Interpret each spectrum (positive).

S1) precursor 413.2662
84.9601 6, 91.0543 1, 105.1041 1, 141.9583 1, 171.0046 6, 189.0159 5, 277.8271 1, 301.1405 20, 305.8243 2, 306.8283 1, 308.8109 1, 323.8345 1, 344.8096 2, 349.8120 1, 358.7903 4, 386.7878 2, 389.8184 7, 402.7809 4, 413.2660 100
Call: [M+Na]+ of C24H38O4; a weak lead is Diisooctyl phthalate, CC(C)CCCCCOC(=O)c1ccccc1C(=O)OCCCCCC(C)C or something close to it. Retention 12.5 min.
Peaks: 91.0543 = C7H7+ | 189.0159 = C8H6NaO4+ | 301.1405 = C16H22NaO4+ | 413.2660 = C24H38NaO4+ precursor
Ranked candidates for C24H38O4 [M+Na]+: Dioctyl Phthalate, CCCCCCCCOC(=O)c1ccccc1C(=O)OCCCCCCCC: 0.30 | Diisooctyl phthalate, CC(C)CCCCCOC(=O)c1ccccc1C(=O)OCCCCCC(C)C: 0.21 | CCCCCCC(C)OC(=O)c1ccccc1C(=O)OC(C)CCCCCC: 0.06 | none of these: 0.43

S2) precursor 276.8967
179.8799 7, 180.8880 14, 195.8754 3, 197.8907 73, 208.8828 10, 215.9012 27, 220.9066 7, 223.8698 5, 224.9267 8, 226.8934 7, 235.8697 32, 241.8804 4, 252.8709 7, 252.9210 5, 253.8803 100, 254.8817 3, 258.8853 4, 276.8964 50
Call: Likely inorganic or metal-containing ion. Retention 12.5 min.

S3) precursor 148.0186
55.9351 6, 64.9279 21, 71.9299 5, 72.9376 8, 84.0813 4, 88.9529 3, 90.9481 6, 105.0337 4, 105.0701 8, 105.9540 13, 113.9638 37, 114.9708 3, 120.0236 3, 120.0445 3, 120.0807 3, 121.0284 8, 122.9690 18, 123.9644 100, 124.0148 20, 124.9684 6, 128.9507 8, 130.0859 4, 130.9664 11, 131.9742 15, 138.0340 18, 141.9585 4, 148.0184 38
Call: Likely inorganic or metal-containing ion. Retention 12.5 min.

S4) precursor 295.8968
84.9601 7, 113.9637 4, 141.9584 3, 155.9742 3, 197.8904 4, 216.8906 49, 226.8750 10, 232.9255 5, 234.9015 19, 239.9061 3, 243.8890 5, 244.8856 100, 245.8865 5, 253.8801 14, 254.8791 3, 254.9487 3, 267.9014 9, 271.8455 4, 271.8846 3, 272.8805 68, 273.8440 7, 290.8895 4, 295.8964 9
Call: Likely inorganic or metal-containing ion. Retention 12.5 min.

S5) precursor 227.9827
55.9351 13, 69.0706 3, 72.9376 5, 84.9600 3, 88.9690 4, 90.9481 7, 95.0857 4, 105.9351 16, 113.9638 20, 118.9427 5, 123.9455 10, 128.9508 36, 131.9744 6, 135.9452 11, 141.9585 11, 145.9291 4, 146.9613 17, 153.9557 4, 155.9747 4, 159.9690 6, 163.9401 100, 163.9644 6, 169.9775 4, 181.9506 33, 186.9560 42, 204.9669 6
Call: Likely inorganic or metal-containing ion. Retention 12.5 min.

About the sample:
Acquired on: Q Exactive
Run type: standard
Method: C18 positive ESI Q Exactive Plus
Dataset: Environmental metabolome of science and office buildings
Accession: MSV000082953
